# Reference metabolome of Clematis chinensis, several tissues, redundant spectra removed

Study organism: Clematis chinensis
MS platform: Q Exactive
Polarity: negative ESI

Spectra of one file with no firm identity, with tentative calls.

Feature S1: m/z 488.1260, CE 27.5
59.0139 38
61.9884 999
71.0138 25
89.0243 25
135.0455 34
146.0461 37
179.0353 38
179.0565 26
Formula candidates: C16H26NO16- 0.71; C27H23NO6P- 0.26.

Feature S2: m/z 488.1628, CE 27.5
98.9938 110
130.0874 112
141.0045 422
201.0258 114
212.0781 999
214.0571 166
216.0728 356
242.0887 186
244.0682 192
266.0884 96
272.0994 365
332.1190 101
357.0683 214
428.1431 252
Mass differences fit C2H4O2 to 428.1431. By mass alone: 130.0874 C6H12NO2-.

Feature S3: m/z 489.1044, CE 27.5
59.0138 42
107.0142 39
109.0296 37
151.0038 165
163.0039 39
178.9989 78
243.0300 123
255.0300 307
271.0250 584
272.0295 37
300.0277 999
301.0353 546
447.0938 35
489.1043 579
[M-H]- of C23H22O12; a weak lead is CC(=O)OC1C(C)OC(Oc2c(-c3ccc(O)c(O)c3)oc3cc(O)cc(O)c3c2=O)C(O)C1O or something close to it. Likely class: Flavonoids. (p = 0.53).
Peak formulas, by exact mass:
- 59.0138: C2H3O2-
- 243.0300: C13H7O5-
- 300.0277: C15H8O7-•
- 301.0353: C15H9O7-
- 489.1043: C23H21O12- precursor

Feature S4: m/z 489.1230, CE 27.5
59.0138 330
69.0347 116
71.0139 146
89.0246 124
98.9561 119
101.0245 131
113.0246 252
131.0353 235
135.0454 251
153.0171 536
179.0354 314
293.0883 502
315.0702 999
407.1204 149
C20H25O14-; most likely C20H26O14 as [M-H]-. No structure assigned. (p = 0.95).
Peak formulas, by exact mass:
- 59.0138: C2H3O2-
- 69.0347: C4H5O-
- 71.0139: C3H3O2-
- 89.0246: C3H5O3-
- 101.0245: C4H5O3-
- 113.0246: C5H5O3-
- 131.0353: C5H7O4-
- 135.0454: C8H7O2-
- 179.0354: C9H7O4-
- 293.0883: C11H17O9-
- 407.1204: C16H23O12-

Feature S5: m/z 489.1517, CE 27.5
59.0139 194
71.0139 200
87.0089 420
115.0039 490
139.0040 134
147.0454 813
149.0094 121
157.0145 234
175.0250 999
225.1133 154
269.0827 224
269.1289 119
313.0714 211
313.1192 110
Mass differences fit C6H8O6 to 313.1192. Formula candidates: C23H25N2O10- 0.62. Top candidate: [M-H]- of C23H26N2O10. Under C23H25N2O10-: fragment formulas: 313.1192 C17H17N2O4-, 313.0714 C17H13O6-, 269.1289 C16H17N2O2-, 269.0827 C16H13O4-, 225.1133 C12H17O4-, 175.0250 C6H7O6-, 157.0145 C6H5O5-, 149.0094 C4H5O6-, 147.0454 C9H7O2-, 115.0039 C4H3O4-, 87.0089 C3H3O3-, 71.0139 C3H3O2-, 59.0139 C2H3O2-.

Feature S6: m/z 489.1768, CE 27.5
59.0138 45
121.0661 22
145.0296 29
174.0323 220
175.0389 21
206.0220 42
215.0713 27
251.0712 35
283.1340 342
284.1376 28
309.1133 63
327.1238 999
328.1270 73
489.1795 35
C25H29O10-; most likely C25H30O10 as [M-H]-. No structure assigned. (p = 0.81).
Peak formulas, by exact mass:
- 59.0138: C2H3O2-
- 174.0323: C10H6O3-•
- 283.1340: C18H19O3-
- 309.1133: C19H17O4-
- 327.1238: C19H19O5-
- 489.1795: C25H29O10- precursor

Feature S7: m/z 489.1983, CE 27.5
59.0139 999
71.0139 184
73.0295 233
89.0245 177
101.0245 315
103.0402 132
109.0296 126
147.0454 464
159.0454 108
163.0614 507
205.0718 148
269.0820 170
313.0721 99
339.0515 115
[M+CH3COO]- of C20H30O10; a weak lead is 2-Phenylethyl D-rutinoside, CC1OC(OCC2OC(OCCc3ccccc3)C(O)C(O)C2O)C(O)C(O)C1O or something close to it. (p = 0.63).
Ranked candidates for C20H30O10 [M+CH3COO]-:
- 2-Phenylethyl D-rutinoside, CC1OC(OCC2OC(OCCc3ccccc3)C(O)C(O)C2O)C(O)C(O)C1O 0.63
- not listed 0.37
Peak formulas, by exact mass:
- 59.0139: C2H3O2-
- 71.0139: C3H3O2-
- 73.0295: C3H5O2-
- 89.0245: C3H5O3-
- 101.0245: C4H5O3-
- 103.0402: C4H7O3-
- 109.0296: C6H5O2-
- 147.0454: C9H7O2-
- 159.0454: C10H7O2-
- 163.0614: C6H11O5-
- 205.0718: C8H13O6-

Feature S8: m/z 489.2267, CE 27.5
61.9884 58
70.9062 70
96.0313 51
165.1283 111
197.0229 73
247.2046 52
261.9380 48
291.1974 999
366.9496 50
C24H38ClO8-; most likely C24H38O8 as [M+Cl]-. No structure assigned. (p = 0.81).
Peak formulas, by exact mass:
- 165.1283: C11H17O-
- 197.0229: C6H10ClO5-
- 291.1974: C18H27O3-

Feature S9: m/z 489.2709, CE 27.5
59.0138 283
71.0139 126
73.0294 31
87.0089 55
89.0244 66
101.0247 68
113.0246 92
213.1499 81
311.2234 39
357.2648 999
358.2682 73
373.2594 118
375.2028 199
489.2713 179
Best ion formula, uncertain: C24H41O10-. (p = 0.64).
Peak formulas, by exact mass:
- 59.0138: C2H3O2-
- 71.0139: C3H3O2-
- 87.0089: C3H3O3-
- 89.0244: C3H5O3-
- 101.0247: C4H5O3-
- 113.0246: C5H5O3-
- 213.1499: C12H21O3-
- 357.2648: C20H37O5-
- 373.2594: C20H37O6-
- 375.2028: C18H31O8-
- 489.2713: C24H41O10- precursor

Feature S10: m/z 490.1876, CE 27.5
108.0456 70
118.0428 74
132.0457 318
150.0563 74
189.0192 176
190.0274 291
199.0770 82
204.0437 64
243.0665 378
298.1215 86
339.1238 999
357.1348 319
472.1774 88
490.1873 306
C28H28NO7-; most likely C28H29NO7 as [M-H]-. No structure assigned. (p = 0.71).
Peak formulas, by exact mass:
- 108.0456: C6H6NO-
- 132.0457: C8H6NO-
- 150.0563: C8H8NO2-
- 190.0274: C10H6O4-•
- 199.0770: C13H11O2-
- 243.0665: C14H11O4-
- 339.1238: C20H19O5-
- 357.1348: C20H21O6-
- 472.1774: C28H26NO6-
- 490.1873: C28H28NO7- precursor

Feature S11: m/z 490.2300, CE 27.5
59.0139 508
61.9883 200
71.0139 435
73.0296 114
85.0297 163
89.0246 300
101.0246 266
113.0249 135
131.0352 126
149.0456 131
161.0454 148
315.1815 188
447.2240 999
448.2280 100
Best ion formula, uncertain: C22H36NO11-. (p = 0.53).
Peak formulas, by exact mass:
- 59.0139: C2H3O2-
- 71.0139: C3H3O2-
- 73.0296: C3H5O2-
- 85.0297: C4H5O2-
- 89.0246: C3H5O3-
- 101.0246: C4H5O3-
- 113.0249: C5H5O3-
- 131.0352: C5H7O4-
- 149.0456: C5H9O5-
- 161.0454: C6H9O5-
- 315.1815: C16H27O6-
- 447.2240: C21H35O10-

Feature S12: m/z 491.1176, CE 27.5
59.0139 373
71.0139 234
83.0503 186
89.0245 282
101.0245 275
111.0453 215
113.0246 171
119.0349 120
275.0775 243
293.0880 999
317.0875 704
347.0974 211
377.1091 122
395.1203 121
Formula candidates: C16H28O15P- 0.55; C23H23O12- 0.16. Under C16H28O15P-: fragment formulas: 395.1203 C15H23O12-, 377.1091 C15H21O11-, 347.0974 C14H19O10-, 317.0875 C13H17O9-, 293.0880 C11H17O9-, 275.0775 C11H15O8-, 119.0349 C4H7O4-, 113.0246 C5H5O3-, 111.0453 C6H7O2-, 101.0245 C4H5O3-, 89.0245 C3H5O3-, 83.0503 C5H7O-, 71.0139 C3H3O2-, 59.0139 C2H3O2-.

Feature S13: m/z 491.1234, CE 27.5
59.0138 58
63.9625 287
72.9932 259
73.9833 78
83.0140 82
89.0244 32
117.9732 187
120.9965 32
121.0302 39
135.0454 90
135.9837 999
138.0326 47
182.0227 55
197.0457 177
Formula candidates: C20H27O12S- 0.83. Under C20H27O12S-: fragment formulas: 197.0457 C9H9O5-, 135.0454 C8H7O2-, 83.0140 C4H3O2-, 72.9932 C2HO3-, 59.0138 C2H3O2-.

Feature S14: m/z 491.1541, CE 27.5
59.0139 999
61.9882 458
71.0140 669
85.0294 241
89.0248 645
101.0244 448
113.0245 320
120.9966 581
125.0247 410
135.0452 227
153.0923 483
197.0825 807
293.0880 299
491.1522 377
By mass alone: 125.0247 C6H5O3-, 113.0245 C5H5O3-, 101.0244 C4H5O3-, 89.0248 C3H5O3-, 85.0294 C4H5O2-, 71.0140 C3H3O2-, 59.0139 C2H3O2-. Possible markers: 113.0245 (hexuronic acid or hexose fragment), 89.0248 (lactate).

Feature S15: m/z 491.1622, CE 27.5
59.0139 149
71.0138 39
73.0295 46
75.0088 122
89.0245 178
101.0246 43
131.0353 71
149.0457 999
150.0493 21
By mass alone: 89.0245 C3H5O3-, 75.0088 C2H3O3-, 59.0139 C2H3O2-. Possible markers: 89.0245 (lactate). Formula candidates: C18H27N4O12- 0.15; C30H23N2O5- 0.08.

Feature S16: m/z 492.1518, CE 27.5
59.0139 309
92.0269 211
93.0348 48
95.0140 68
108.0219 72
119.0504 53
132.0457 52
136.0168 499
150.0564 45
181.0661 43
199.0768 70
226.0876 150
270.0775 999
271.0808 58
Best ion formula, uncertain: C23H26NO11-. (p = 0.82).
Peak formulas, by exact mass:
- 59.0139: C2H3O2-
- 92.0269: C6H4O-•
- 93.0348: C6H5O-
- 95.0140: C5H3O2-
- 119.0504: C8H7O-
- 132.0457: C8H6NO-
- 136.0168: C7H4O3-•
- 150.0564: C8H8NO2-
- 181.0661: C13H9O-
- 199.0768: C13H11O2-
- 226.0876: C14H12NO2-
- 270.0775: C15H12NO4-

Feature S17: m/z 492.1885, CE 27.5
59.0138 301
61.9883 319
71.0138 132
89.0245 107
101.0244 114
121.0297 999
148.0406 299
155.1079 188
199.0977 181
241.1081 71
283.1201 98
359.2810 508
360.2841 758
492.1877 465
By mass alone: 155.1079 C9H15O2-, 101.0244 C4H5O3-, 89.0245 C3H5O3-, 71.0138 C3H3O2-, 59.0138 C2H3O2-.

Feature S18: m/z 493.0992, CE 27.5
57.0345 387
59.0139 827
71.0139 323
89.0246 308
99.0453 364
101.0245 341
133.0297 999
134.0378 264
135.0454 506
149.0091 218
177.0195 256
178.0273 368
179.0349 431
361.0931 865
Best ion formula, uncertain: C22H21O13-. (p = 0.83).
Peak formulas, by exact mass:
- 57.0345: C3H5O-
- 59.0139: C2H3O2-
- 71.0139: C3H3O2-
- 89.0246: C3H5O3-
- 99.0453: C5H7O2-
- 101.0245: C4H5O3-
- 133.0297: C8H5O2-
- 134.0378: C8H6O2-•
- 135.0454: C8H7O2-
- 149.0091: C4H5O6-
- 177.0195: C9H5O4-
- 178.0273: C9H6O4-•
- 179.0349: C9H7O4-
- 361.0931: C18H17O8-

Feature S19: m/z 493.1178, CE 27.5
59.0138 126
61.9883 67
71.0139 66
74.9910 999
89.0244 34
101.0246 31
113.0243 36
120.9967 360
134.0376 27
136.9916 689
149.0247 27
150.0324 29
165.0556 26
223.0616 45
By mass alone: 71.0139 C3H3O2-, 59.0138 C2H3O2-. Formula candidates: C23H25O10S- 0.35.

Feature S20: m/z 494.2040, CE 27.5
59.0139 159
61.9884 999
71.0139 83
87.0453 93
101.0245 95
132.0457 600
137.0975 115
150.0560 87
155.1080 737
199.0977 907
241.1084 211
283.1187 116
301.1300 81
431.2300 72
Formula candidates: C24H32NO10- 0.69. Under C24H32NO10-: fragment formulas: 301.1300 C14H21O7-, 283.1187 C14H19O6-, 241.1084 C12H17O5-, 199.0977 C10H15O4-, 155.1080 C9H15O2-, 150.0560 C8H8NO2-, 137.0975 C9H13O-, 132.0457 C8H6NO-, 101.0245 C4H5O3-, 87.0453 C4H7O2-, 71.0139 C3H3O2-, 59.0139 C2H3O2-.

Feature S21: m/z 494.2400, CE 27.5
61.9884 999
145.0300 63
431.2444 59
Formula candidates: C25H36NO9- 0.74; C26H40NO4S2- 0.13.

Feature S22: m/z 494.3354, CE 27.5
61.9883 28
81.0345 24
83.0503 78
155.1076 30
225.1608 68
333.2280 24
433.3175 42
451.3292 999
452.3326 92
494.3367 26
Mass differences fit HNCO to 451.3292. By mass alone: 83.0503 C5H7O-.

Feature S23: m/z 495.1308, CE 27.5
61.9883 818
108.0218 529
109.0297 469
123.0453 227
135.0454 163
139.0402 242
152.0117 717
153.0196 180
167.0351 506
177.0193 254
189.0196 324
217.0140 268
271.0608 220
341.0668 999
By mass alone: 139.0402 C7H7O3-, 123.0453 C7H7O2-, 109.0297 C6H5O2-. Formula candidates: C27H19N4O6- 0.14.

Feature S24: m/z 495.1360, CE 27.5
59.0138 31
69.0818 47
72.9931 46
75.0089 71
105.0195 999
Formula candidates: C19H27O15- 0.88. Under C19H27O15-: fragment formulas: 105.0195 C3H5O4-, 75.0089 C2H3O3-, 72.9931 C2HO3-.

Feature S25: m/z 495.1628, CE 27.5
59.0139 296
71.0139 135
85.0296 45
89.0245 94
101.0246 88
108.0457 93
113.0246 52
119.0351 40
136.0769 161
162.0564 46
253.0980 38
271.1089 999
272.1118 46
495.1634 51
C22H27N2O11-; most likely C22H28N2O11 as [M-H]-. No structure assigned. (p = 0.81).
Peak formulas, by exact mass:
- 59.0139: C2H3O2-
- 71.0139: C3H3O2-
- 85.0296: C4H5O2-
- 89.0245: C3H5O3-
- 101.0246: C4H5O3-
- 108.0457: C6H6NO-
- 113.0246: C5H5O3-
- 119.0351: C4H7O4-
- 136.0769: C8H10NO-
- 162.0564: C9H8NO2-
- 271.1089: C15H15N2O3-
- 495.1634: C22H27N2O11- precursor

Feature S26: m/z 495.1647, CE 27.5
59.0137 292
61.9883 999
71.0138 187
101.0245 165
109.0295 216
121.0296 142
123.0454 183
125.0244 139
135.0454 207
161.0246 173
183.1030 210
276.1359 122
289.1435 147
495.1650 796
By mass alone: 125.0244 C6H5O3-, 123.0454 C7H7O2-, 109.0295 C6H5O2-, 101.0245 C4H5O3-, 71.0138 C3H3O2-, 59.0137 C2H3O2-.

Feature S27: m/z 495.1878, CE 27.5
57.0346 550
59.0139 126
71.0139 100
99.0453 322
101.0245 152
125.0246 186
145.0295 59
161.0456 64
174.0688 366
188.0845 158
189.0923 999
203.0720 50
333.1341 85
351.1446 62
Best ion formula, uncertain: C24H31O11-. (p = 0.86).
Peak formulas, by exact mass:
- 57.0346: C3H5O-
- 59.0139: C2H3O2-
- 71.0139: C3H3O2-
- 99.0453: C5H7O2-
- 101.0245: C4H5O3-
- 125.0246: C6H5O3-
- 145.0295: C9H5O2-
- 161.0456: C6H9O5-
- 174.0688: C11H10O2-•
- 188.0845: C12H12O2-•
- 189.0923: C12H13O2-
- 203.0720: C12H11O3-
- 333.1341: C18H21O6-
- 351.1446: C18H23O7-

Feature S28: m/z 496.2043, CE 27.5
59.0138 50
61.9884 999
Formula candidates: C20H34NO13- 0.85.

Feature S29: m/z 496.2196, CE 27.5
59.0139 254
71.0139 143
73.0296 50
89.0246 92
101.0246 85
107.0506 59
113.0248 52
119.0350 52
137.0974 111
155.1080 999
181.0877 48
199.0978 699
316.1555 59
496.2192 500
Formula candidates: C24H34NO10- 0.78; C25H38NO5S2- 0.15. Top candidate: [M-H]- of C24H35NO10. Under C24H34NO10-: assigned ions: 316.1555 C18H22NO4-, 199.0978 C10H15O4-, 181.0877 C10H13O3-, 155.1080 C9H15O2-, 137.0974 C9H13O-, 119.0350 C4H7O4-, 113.0248 C5H5O3-, 107.0506 C7H7O-, 101.0246 C4H5O3-, 89.0246 C3H5O3-, 73.0296 C3H5O2-, 71.0139 C3H3O2-, 59.0139 C2H3O2-.
